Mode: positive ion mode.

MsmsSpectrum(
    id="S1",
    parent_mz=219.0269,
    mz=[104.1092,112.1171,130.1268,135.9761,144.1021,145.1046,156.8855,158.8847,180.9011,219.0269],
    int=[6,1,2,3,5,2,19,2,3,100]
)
Likely inorganic or metal-containing ion. A better scan would help confirm this. Observed at 16 s.

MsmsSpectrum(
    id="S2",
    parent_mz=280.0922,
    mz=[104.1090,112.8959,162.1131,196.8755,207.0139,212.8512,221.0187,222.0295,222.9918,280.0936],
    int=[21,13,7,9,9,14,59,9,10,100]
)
[M+Na]+ of C8H20NO6P; best candidate, uncertain: Glycero-3-phosphocholine, C[N+](C)(C)CCOP(=O)([O-])OCC(O)CO. Observed at 16 s.

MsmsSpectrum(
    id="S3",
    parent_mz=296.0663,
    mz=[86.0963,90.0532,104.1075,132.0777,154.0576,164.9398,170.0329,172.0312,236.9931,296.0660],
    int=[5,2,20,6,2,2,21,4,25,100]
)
Tentatively Glycero-3-phosphocholine, C[N+](C)(C)CCOP(=O)([O-])OCC(O)CO or a related isomer (C8H20NO6P, [M+K]+). Another ion of the same compound would help confirm this. Observed at 17 s.
Peak formulas, by exact mass: m/z 86.0963 C5H12N+; m/z 104.1075 C5H14NO+; m/z 236.9931 C5H11KO6P+ (loss of C3H9N); m/z 296.0660 C8H20KNO6P+ (precursor)

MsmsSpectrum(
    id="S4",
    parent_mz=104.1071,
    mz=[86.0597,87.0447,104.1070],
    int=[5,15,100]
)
Ion formula probably C5H14NO+. A better scan would help confirm this. Observed at 18 s.

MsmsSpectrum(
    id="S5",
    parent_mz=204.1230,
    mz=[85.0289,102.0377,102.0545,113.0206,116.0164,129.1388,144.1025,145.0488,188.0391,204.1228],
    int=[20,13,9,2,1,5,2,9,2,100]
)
Composition C9H18NO4+; not identified further. A better scan would help confirm this. Observed at 21 s.
Peak formulas, by exact mass: m/z 85.0289 C4H5O2+; m/z 102.0545 C4H8NO2+; m/z 144.1025 C7H14NO2+ (loss of C2H4O2); m/z 145.0488 C6H9O4+ (loss of C3H9N); m/z 204.1228 C9H18NO4+ (precursor)

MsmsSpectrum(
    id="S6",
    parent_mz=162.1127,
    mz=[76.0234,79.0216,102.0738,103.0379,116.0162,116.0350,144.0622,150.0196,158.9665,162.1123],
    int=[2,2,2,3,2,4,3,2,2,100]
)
Composition C7H16NO3+; not identified further. A better scan would help confirm this. Observed at 24 s.

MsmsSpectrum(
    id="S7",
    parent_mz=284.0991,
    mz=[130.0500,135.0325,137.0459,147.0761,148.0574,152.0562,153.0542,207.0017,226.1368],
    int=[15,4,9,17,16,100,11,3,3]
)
Ion C10H14N5O5+, likely [M+H]+ of C10H13N5O5; structure open. Observed at 25 s.
Peak formulas, by exact mass: m/z 130.0500 C5H8NO3+; m/z 137.0459 C5H5N4O+; m/z 147.0761 C5H11N2O3+

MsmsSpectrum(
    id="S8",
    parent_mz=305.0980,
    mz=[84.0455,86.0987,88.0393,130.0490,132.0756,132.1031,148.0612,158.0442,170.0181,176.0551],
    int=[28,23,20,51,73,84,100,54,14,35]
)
Tentatively spaglumic acid, CC(=O)NC(CC(=O)O)C(=O)NC(CCC(=O)O)C(=O)O or a related isomer (C11H16N2O8, [M+H]+). Observed at 26 s.
Peak formulas, by exact mass: m/z 84.0455 C4H6NO+; m/z 88.0393 C3H6NO2+; m/z 132.1031 C6H14NO2+; m/z 148.0612 C5H10NO4+; m/z 158.0442 C6H8NO4+; m/z 176.0551 C6H10NO5+
Chance of each structure for C11H16N2O8 [M+H]+: 21% spaglumic acid, CC(=O)NC(CC(=O)O)C(=O)NC(CCC(=O)O)C(=O)O; 13% CC(=O)NC(CC(=O)NC(CCC(=O)O)C(=O)O)C(=O)O; 4% CC(=O)OC(=O)C(N)CCC(=O)OC(=O)C(N)CC(=O)O; 62% none of these

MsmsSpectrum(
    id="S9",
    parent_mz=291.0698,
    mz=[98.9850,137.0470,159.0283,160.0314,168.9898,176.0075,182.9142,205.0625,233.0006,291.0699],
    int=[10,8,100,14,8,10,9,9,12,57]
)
[M+Na]+ of C10H12N4O5; best candidate, uncertain: Inosine, O=c1nc[nH]c2c1ncn2C1OC(CO)C(O)C1O. A better scan would help confirm this. Observed at 26 s.
Peak formulas, by exact mass: m/z 137.0470 C5H5N4O+; m/z 159.0283 C5H4N4NaO+; m/z 176.0075 C5H3N3NaO3+; m/z 291.0699 C10H12N4NaO5+ (precursor)
Chance of each structure for C10H12N4O5 [M+Na]+: 67% Inosine, O=c1nc[nH]c2c1ncn2C1OC(CO)C(O)C1O; 3% Allopurinol riboside, OCC1OC(n2ncc3c(O)ncnc32)C(O)C1O; 30% none of these

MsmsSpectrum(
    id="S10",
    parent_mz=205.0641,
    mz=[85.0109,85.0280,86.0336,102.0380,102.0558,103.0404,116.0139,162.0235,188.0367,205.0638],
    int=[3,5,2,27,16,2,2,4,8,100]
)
Ion C7H13N2O3S+, likely [M+H]+ of C7H12N2O3S; structure open. A better scan would help confirm this. Observed at 29 s.
Peak formulas, by exact mass: m/z 85.0109 C4H5S+; m/z 85.0280 C4H5O2+; m/z 102.0380 C4H8NS+; m/z 102.0558 C4H8NO2+; m/z 205.0638 C7H13N2O3S+ (precursor)
Chance of each structure for C7H12N2O3S [M+H]+: 27% 2-[(2-methyl-1,3-thiazolidine-4-carbonyl)amino]acetic acid, CC1NC(C(=O)NCC(=O)O)CS1; 73% none of these

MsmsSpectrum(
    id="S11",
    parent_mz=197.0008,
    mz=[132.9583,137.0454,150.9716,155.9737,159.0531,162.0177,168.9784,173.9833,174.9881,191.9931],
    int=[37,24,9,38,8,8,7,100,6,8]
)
Likely inorganic or metal-containing ion. Observed at 32 s.

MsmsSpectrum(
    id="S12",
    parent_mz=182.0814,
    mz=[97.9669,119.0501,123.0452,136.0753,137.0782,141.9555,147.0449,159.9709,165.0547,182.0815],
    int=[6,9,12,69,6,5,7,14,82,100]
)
Likely Tyrosine, NC(Cc1ccc(O)cc1)C(=O)O (C9H11NO3, [M+H]+). Class: Carboxylic acids and derivatives. A better scan would help confirm this. Observed at 32 s.
Peak formulas, by exact mass: m/z 119.0501 C8H7O+ (loss of CH5NO2); m/z 123.0452 C7H7O2+ (loss of C2H5NO); m/z 136.0753 C8H10NO+ tyrosine immonium; m/z 147.0449 C9H7O2+ (loss of H2O + NH3); m/z 165.0547 C9H9O3+ (loss of NH3); m/z 182.0815 C9H12NO3+ (precursor)
Chance of each structure for C9H11NO3 [M+H]+: 77% Tyrosine, NC(Cc1ccc(O)cc1)C(=O)O; 23% none of these

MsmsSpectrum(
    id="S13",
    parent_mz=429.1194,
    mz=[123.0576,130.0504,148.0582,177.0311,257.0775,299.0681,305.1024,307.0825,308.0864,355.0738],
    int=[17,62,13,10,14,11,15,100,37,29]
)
Low-mass fragments fit 130.0504 C5H8NO3+. Observed at 39 s.

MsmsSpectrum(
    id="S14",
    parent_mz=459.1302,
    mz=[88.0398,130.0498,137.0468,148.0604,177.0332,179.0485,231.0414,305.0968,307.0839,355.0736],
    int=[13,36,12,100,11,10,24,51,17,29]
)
Likely metal adduct ion. Observed at 39 s.

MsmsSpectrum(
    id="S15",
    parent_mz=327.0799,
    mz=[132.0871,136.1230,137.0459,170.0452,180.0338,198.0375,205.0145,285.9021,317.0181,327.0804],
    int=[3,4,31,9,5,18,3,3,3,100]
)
Ion formula probably C11H16N2NaO8+. A better scan would help confirm this. Observed at 40 s.
Peak formulas, by exact mass: m/z 170.0452 C7H8NO4+; m/z 198.0375 C6H9NNaO5+; m/z 327.0804 C11H16N2NaO8+ (precursor)
Chance of each structure for C11H16N2O8 [M+Na]+: 8% CC(=O)NC(CC(=O)NC(CCC(=O)O)C(=O)O)C(=O)O; 4% spaglumic acid, CC(=O)NC(CC(=O)O)C(=O)NC(CCC(=O)O)C(=O)O; 88% none of these

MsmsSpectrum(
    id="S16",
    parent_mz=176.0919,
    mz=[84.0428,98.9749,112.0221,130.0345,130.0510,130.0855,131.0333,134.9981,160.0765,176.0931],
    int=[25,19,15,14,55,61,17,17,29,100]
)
[M+H]+ of C7H13NO4; best candidate, uncertain: Poly(gamma-ethyl L-glutamate), CCOC(=O)CCC(N)C(=O)O. Observed at 41 s.

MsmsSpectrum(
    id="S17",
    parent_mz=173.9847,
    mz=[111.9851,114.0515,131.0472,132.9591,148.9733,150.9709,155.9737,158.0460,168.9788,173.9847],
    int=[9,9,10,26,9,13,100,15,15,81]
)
Ion formula probably C5H4NO4S+. A better scan would help confirm this. Observed at 46 s.

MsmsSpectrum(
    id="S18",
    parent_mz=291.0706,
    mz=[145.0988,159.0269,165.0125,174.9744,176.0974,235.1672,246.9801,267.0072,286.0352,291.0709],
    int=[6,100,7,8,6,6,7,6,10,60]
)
Ion C10H12N4NaO5+, likely [M+Na]+ of C10H12N4O5; structure open. Another ion of the same compound would help confirm this. Observed at 48 s.
Peak formulas, by exact mass: m/z 159.0269 C4H8NaO5+; m/z 291.0709 C10H12N4NaO5+ (precursor)

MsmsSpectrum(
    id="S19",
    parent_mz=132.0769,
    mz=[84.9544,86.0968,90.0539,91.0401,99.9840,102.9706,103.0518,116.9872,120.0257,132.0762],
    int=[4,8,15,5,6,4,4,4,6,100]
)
Ion formula probably C4H10N3O2+. Observed at 51 s.

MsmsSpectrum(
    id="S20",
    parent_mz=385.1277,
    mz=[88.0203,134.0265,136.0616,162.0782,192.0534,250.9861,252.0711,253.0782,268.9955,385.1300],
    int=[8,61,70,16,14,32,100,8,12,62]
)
Composition C14H21N6O5S+; not identified further. Observed at 52 s.
Peak formulas, by exact mass: m/z 134.0265 C4H8NO2S+; m/z 162.0782 C7H8N5+; m/z 192.0534 C9H8N2O3+•; m/z 385.1300 C14H21N6O5S+ (precursor)

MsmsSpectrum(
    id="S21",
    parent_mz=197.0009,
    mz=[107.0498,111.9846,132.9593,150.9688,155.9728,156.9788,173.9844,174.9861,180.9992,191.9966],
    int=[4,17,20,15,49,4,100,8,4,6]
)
Likely inorganic or metal-containing ion. Observed at 53 s.

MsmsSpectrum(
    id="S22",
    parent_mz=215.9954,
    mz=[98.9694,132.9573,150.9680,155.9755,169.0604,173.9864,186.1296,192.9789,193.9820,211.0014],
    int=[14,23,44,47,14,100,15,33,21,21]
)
Likely inorganic or metal-containing ion. A better scan would help confirm this. Observed at 55 s.

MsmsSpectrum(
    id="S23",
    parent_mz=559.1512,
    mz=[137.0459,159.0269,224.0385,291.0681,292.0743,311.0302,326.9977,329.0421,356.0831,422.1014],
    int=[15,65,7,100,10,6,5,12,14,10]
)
Composition C20H24N8NaO10+; not identified further. A better scan would help confirm this. Observed at 56 s.
Peak formulas, by exact mass: m/z 137.0459 C5H5N4O+

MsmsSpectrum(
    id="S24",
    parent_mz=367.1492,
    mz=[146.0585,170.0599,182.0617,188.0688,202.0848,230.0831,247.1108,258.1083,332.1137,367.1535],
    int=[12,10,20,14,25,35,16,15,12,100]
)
Losses from the precursor: H2O + NH3 to 332.1137. Observed at 74 s.

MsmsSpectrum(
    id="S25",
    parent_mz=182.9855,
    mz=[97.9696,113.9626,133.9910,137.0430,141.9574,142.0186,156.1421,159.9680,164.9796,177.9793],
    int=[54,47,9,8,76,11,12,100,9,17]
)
Likely inorganic or metal-containing ion. Observed at 74 s.

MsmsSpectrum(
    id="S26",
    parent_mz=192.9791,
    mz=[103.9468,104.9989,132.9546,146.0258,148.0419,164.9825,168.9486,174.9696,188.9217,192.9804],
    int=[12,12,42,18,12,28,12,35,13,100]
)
Losses from the precursor: H2O to 174.9696. Observed at 76 s.

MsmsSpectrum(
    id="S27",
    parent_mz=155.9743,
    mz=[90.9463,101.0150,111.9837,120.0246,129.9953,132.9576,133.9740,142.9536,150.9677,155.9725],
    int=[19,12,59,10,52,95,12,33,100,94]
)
Likely inorganic or metal-containing ion. Observed at 77 s.

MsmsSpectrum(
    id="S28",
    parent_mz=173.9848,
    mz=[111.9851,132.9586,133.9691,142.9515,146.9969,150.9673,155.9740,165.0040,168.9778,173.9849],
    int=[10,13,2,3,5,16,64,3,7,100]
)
Likely inorganic or metal-containing ion. Observed at 78 s.

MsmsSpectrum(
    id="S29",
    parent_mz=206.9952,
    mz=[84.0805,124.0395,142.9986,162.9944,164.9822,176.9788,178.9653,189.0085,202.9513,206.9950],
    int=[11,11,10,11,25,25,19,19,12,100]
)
Losses from the precursor: C2H4 to 178.9653. Low-mass fragments fit 142.9986 C5H3O5+. Observed at 82 s.

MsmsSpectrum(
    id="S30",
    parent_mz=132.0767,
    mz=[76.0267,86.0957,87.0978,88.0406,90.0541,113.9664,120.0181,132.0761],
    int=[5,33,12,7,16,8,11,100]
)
Composition C4H10N3O2+; not identified further. A better scan would help confirm this. Observed at 86 s.

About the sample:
Source: Mus musculus
MS platform: maXis
Data set: CalTech murine model autism study
MassIVE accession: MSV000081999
